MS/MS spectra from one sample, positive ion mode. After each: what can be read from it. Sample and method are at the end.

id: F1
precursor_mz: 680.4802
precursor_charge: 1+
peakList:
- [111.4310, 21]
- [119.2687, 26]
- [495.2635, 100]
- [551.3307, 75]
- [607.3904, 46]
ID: Tentative composition C42H67NO4P+. A better scan would help confirm this. Eluted at 878 s. Energy setting: 30.

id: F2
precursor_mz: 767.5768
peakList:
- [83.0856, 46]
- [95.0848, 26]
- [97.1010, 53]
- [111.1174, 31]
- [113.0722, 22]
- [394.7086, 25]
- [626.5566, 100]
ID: Tentative composition C44H81NO7P+. Likely class: Glycerophospholipids. What was isolated is the M+1 isotope of that ion. Eluted at 896 s. Energy setting: 30.

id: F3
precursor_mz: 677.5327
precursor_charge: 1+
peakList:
- [75.2816, 5]
- [97.2763, 1]
- [120.4783, 2]
- [250.4536, 2]
- [352.8495, 2]
- [617.5096, 13, "C37H70NaO5+ loss of C2H4O2"]
- [677.5330, 100, "C39H74NaO7+ (precursor)"]
ID: C39H74NaO7+; most likely C39H74O7 as [M+Na]+. No structure assigned. This ion alone may not settle the call. Eluted at 901 s. Energy setting: 30.

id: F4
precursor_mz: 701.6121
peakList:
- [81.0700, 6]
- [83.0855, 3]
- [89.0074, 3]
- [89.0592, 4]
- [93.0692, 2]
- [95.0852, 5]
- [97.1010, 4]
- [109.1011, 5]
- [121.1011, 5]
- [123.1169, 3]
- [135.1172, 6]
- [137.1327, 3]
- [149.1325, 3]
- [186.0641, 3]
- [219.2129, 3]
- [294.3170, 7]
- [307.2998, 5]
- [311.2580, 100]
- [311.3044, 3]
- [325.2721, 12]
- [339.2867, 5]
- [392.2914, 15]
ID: C41H82NO7+; most likely C41H78O7 as [M+NH4]+. No structure assigned. What was isolated is the M+1 isotope of that ion. Eluted at 905 s. Energy setting: 30.

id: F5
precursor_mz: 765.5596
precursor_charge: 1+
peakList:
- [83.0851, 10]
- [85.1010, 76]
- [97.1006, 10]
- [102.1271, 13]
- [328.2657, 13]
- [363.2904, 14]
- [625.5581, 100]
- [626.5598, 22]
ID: Fragments with one fitting formula: 97.1006 C7H13+, 85.1010 C6H13+, 83.0851 C6H11+. Eluted at 914 s. Energy setting: 30.

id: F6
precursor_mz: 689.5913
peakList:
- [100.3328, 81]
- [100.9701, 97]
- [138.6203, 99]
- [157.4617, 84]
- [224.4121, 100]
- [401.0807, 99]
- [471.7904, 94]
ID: Tentative composition C43H78NO5+. What was isolated is the M+1 isotope of that ion. Eluted at 917 s. Energy setting: 30.

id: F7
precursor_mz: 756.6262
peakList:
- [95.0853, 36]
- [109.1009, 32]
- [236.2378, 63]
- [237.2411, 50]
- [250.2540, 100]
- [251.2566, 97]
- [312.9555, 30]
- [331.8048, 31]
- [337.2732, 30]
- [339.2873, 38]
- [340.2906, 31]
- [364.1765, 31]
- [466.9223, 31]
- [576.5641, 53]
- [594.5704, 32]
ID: Tentative composition C44H84NO8+. What was isolated is the M+2 isotope of that ion. Eluted at 922 s. Energy setting: 30.

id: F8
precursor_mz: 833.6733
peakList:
- [102.1278, 68, "C6H16N+"]
- [184.0745, 100, "C12H10NO+"]
- [184.1877, 40]
- [639.8240, 41]
ID: C46H94N2O8P+; most likely C46H90NO8P as [M+NH4]+. No structure assigned. Eluted at 922 s. Energy setting: 30.

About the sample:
Sample origin: Caenorhabditis elegans
Mass spectrometer: Thermo Orbitrap ID-X Tribrid
Study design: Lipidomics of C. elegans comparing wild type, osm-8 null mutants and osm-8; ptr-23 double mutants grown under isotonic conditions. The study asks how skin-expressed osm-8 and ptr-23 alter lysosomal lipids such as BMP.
Time: day 1 adult
Medium: NGM plates with OP50, 51 mM NaCl
Material: whole worms (day 1 adults)
Method: positive mode lipidomics, C18
Genotype: wild type
Study: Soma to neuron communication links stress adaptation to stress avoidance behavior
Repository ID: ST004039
